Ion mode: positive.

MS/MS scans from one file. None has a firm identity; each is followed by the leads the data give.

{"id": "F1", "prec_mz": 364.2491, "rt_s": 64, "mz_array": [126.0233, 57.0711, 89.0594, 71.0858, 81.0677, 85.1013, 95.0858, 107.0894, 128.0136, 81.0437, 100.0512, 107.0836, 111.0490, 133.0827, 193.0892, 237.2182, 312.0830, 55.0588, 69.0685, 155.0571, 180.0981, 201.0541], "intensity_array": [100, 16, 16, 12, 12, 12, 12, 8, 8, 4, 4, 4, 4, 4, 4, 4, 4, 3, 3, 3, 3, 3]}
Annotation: Tentatively Tau-C16:0, CCCCCCCCCCCCCCCC(=O)NCCS(=O)(=O)O or a related isomer (C18H37NO4S, [M+H]+). Class: Fatty Acyls. Confidence 0.67.
Fragment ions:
- 126.0233: C2H8NO3S+
- 95.0858: C7H11+
- 85.1013: C6H13+
- 71.0858: C5H11+
- 57.0711: C4H9+

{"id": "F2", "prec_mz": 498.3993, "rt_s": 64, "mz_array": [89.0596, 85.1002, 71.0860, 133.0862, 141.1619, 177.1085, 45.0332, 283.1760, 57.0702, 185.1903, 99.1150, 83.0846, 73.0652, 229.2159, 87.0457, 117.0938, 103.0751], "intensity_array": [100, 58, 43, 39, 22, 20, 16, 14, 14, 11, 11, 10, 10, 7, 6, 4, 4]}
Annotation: Tentatively CCCCCCCCCCCOCCOCCOCCOCCOCCOCCOCCO or a related isomer (C25H52O8, [M+NH4]+). Class: Organooxygen compounds. Confidence 0.52.
Fragment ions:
- 283.1760: C12H27O7+
- 229.2159: C14H29O2+
- 185.1903: C12H25O+
- 141.1619: C10H21+
- 133.0862: C6H13O3+
- 99.1150: C7H15+
- 89.0596: C4H9O2+
- 87.0457: C4H7O2+
- 85.1002: C6H13+
- 83.0846: C6H11+
- 73.0652: C4H9O+
- 71.0860: C5H11+
- 57.0702: C4H9+
- 45.0332: C2H5O+
Ranked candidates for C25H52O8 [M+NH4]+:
- CCCCCCCCCCOCC(C)OCCOCCOCCOCCOCCOCCO, p=0.30
- CCCCCCCCCCCOCCOCCOCCOCCOCCOCCOCCO, p=0.12
- other, p=0.58

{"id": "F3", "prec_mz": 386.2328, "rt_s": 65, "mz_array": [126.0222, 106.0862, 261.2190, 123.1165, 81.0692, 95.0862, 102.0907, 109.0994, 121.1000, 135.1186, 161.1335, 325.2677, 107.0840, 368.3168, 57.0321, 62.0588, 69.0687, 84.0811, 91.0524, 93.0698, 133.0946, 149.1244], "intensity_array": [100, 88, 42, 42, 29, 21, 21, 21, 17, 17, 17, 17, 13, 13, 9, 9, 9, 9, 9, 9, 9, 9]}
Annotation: Tentatively Tau-C16:0, CCCCCCCCCCCCCCCC(=O)NCCS(=O)(=O)O or a related isomer (C18H37NO4S, [M+Na]+). This ion alone may not settle the call. Confidence 0.65.
Fragment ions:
- 261.2190: C16H30NaO+
- 161.1335: C12H17+
- 126.0222: C2H8NO3S+
- 123.1165: C9H15+
- 106.0862: C4H12NO2+
- 102.0907: C5H12NO+
- 95.0862: C7H11+
- 93.0698: C7H9+
- 84.0811: C5H10N+
- 69.0687: C5H9+
- 62.0588: C2H8NO+
- 57.0321: C3H5O+

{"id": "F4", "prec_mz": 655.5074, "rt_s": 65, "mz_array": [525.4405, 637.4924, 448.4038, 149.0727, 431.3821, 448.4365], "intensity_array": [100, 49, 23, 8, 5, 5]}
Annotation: Ion formula probably C37H71N2O5S+. Confidence 0.53.
Fragment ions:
- 637.4924: C37H69N2O4S+
- 448.4038: C25H54NO5+
- 431.3821: C24H51N2O4+
- 149.0727: C5H13N2OS+

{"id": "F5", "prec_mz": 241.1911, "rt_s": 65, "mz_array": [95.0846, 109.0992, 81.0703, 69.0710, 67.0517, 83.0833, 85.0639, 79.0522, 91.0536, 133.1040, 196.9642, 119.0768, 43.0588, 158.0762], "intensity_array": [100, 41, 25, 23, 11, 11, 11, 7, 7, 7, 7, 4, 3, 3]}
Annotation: Ion formula probably C13H25N2O2+. Confidence 0.78.
Fragment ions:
- 109.0992: C8H13+
- 95.0846: C7H11+
- 91.0536: C7H7+
- 85.0639: C5H9O+
- 81.0703: C6H9+
- 69.0710: C5H9+

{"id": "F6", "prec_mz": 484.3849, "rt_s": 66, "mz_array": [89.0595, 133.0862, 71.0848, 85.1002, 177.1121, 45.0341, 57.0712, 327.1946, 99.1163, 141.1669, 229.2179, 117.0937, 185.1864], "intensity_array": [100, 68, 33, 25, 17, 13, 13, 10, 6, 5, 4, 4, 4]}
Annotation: Tentatively CCCCCCCCCCOCCOCCOCCOCCOCCOCCOCCO or a related isomer (C24H50O8, [M+NH4]+). Confidence 0.68.
Fragment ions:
- 229.2179: C14H29O2+
- 177.1121: C8H17O4+
- 133.0862: C6H13O3+
- 99.1163: C7H15+
- 89.0595: C4H9O2+
- 85.1002: C6H13+
- 71.0848: C5H11+
- 57.0712: C4H9+
- 45.0341: C2H5O+
Ranked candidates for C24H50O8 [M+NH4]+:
- CCCCCCCCCCOCCOCCOCCOCCOCCOCCOCCO, p=0.68
- other, p=0.32

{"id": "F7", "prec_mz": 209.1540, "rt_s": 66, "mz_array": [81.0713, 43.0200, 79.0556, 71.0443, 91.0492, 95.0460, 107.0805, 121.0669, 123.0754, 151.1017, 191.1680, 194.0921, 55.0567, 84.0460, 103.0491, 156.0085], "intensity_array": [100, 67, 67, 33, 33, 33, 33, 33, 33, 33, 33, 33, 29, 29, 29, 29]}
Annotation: Ion formula probably C13H21O2+. Possibly formed in the source. Some main peaks are unassigned, so the spectrum may be mixed.

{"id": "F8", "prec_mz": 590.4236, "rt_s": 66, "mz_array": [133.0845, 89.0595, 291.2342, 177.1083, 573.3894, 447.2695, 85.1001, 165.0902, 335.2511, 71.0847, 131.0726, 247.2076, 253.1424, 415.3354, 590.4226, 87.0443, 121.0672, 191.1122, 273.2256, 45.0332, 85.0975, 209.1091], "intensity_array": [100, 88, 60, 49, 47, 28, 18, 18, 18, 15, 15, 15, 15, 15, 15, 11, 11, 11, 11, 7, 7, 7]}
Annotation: [M+NH4]+ of C31H56O9; best candidate, uncertain: CCCCCCCCCc1ccc(OCCOCCOCCOCCOCCOCCOCCOCCO)cc1. Class: Phenol ethers. Confidence 0.57.
Fragment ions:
- 590.4226: precursor
- 291.2342: C19H31O2+
- 253.1424: C14H21O4+
- 247.2076: C17H27O+
- 165.0902: C10H13O2+
- 87.0443: C4H7O2+
- 85.1001: C6H13+
- 71.0847: C5H11+
- 45.0332: C2H5O+
Ranked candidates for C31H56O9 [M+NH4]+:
- CCCCCCCCCc1ccc(OCCOCCOCCOCCOCCOCCOCCOCCO)cc1, p=0.57
- other, p=0.43

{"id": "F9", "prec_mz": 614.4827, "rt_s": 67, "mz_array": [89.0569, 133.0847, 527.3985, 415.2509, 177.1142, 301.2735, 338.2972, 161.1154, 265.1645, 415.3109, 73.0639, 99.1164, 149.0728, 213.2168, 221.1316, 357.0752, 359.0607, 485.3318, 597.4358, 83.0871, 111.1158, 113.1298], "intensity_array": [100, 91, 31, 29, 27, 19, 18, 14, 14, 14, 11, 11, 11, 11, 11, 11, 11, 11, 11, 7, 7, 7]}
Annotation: The ion is C31H68NO10+. Class: Organooxygen compounds. Confidence 0.95.
Fragment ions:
- 485.3318: C23H49O10+
- 415.2509: C18H39O10+
- 301.2735: C18H37O3+
- 265.1645: C12H25O6+
- 221.1316: C17H17+
- 161.1154: C8H17O3+
- 133.0847: C6H13O3+
- 111.1158: C8H15+
- 99.1164: C7H15+
- 83.0871: C6H11+
- 73.0639: C4H9O+

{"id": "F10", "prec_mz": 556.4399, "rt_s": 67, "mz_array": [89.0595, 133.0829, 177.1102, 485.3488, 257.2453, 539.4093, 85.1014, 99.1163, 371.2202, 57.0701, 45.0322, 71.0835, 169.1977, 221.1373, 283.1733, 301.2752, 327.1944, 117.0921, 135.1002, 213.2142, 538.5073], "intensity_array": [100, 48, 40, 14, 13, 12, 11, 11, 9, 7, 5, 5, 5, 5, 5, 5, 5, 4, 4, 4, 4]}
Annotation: Tentatively Octaethylene glycol monododecyl ether, CCCCCCCCCCCCOCCOCCOCCOCCOCCOCCOCCOCCO or a related isomer (C28H58O9, [M+NH4]+). Class: Organooxygen compounds. Confidence 0.56.
Fragment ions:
- 539.4093: C28H59O9+
- 301.2752: C18H37O3+
- 283.1733: C12H27O7+
- 257.2453: C16H33O2+
- 221.1373: C10H21O5+
- 177.1102: C8H17O4+
- 99.1163: C7H15+
- 89.0595: C4H9O2+
- 85.1014: C6H13+
- 71.0835: C5H11+
- 57.0701: C4H9+
- 45.0322: C2H5O+
Ranked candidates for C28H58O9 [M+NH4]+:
- Octaethylene glycol monododecyl ether, CCCCCCCCCCCCOCCOCCOCCOCCOCCOCCOCCOCCO, p=0.56
- other, p=0.44

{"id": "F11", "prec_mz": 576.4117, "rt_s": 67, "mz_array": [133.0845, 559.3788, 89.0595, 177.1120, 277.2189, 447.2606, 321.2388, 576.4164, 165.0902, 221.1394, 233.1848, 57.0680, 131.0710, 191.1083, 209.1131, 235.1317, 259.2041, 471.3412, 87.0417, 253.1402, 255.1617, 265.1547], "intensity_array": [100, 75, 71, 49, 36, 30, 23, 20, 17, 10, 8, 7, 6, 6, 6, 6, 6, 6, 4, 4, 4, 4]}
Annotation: [M+NH4]+ of C30H54O9; best candidate, uncertain: Anapoe-X-114, CC(C)(C)CC(C)(C)c1ccc(OCCOCCOCCOCCOCCOCCOCCOCCO)cc1. Confidence 0.54.
Fragment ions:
- 576.4164: precursor
- 559.3788: C30H55O9+
- 447.2606: C22H39O9+
- 277.2189: C18H29O2+
- 259.2041: C18H27O+
- 253.1402: C14H21O4+
- 235.1317: C14H19O3+
- 221.1394: C10H21O5+
- 191.1083: C12H15O2+
- 177.1120: C8H17O4+
- 165.0902: C10H13O2+
- 133.0845: C6H13O3+
- 131.0710: C6H11O3+
- 89.0595: C4H9O2+
- 57.0680: C4H9+
Ranked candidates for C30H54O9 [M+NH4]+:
- Anapoe-X-114, CC(C)(C)CC(C)(C)c1ccc(OCCOCCOCCOCCOCCOCCOCCOCCO)cc1, p=0.54
- CCCCCCCCc1ccc(OCCOCCOCCOCCOCCOCCOCCOCCO)cc1, p=0.04
- other, p=0.42

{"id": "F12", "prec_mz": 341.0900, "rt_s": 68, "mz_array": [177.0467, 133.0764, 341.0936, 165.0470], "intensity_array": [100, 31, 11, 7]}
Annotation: C17H17N4S2+; most likely C17H16N4S2 as [M+H]+. No structure assigned. Class: Benzimidazoles. Confidence 0.87.
Fragment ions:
- 177.0467: C9H9N2S+
- 165.0470: C8H9N2S+
- 133.0764: C8H9N2+
Ranked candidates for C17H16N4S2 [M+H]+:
- Cc1ccc2nc(SCSc3nc4ccc(C)cc4[nH]3)[nH]c2c1 (in silico), p=0.14
- Cn1c(SCSc2nc3ccccc3n2C)nc2ccccc21, p=0.08
- other, p=0.78

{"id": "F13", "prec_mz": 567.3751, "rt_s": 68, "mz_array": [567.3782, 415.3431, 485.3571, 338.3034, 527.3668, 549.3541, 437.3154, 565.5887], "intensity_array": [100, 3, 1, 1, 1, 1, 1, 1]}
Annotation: C29H56N2NaO5S+; most likely C29H56N2O5S as [M+Na]+. No structure assigned. Class: Fatty Acyls. This ion alone may not settle the call. Confidence 0.86.

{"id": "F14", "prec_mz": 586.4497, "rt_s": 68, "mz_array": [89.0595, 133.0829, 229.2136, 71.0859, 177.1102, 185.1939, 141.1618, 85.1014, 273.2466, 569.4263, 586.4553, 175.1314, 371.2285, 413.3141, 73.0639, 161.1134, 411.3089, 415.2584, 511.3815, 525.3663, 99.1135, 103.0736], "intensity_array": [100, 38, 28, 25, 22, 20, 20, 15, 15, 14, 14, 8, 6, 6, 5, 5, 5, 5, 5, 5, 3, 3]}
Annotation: Tentatively CCCCCCCCCCCOCCOCCOCCOCCOCCOCCOCCOCCOCCO or a related isomer (C29H60O10, [M+NH4]+). Class: Organooxygen compounds. Confidence 0.50.
Fragment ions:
- 586.4553: precursor
- 569.4263: C29H61O10+
- 511.3815: C26H55O9+
- 371.2285: C16H35O9+
- 229.2136: C14H29O2+
- 177.1102: C8H17O4+
- 175.1314: C9H19O3+
- 141.1618: C10H21+
- 89.0595: C4H9O2+
- 85.1014: C6H13+
- 73.0639: C4H9O+
- 71.0859: C5H11+

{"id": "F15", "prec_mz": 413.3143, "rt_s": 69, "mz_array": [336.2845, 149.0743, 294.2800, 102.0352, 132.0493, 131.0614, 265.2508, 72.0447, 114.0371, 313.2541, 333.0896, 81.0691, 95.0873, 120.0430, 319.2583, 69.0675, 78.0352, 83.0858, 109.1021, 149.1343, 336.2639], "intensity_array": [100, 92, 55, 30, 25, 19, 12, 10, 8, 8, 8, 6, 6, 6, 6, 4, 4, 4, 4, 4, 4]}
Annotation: C23H45N2O2S+; most likely C23H44N2O2S as [M+H]+. No structure assigned. Confidence 0.88.
Fragment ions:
- 313.2541: C19H37OS+
- 294.2800: C19H36NO+
- 265.2508: C18H33O+
- 149.0743: C5H13N2OS+
- 132.0493: C5H10NOS+
- 131.0614: C8H7N2+
- 120.0430: C7H6NO+
- 114.0371: C5H8NS+
- 95.0873: C7H11+
- 81.0691: C6H9+
- 72.0447: C3H6NO+
Ranked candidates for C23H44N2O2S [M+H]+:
- CCCCCCCCC=CCCCCCCCC(=O)NCCC(=O)NCCS (in silico), p=0.18
- other, p=0.82
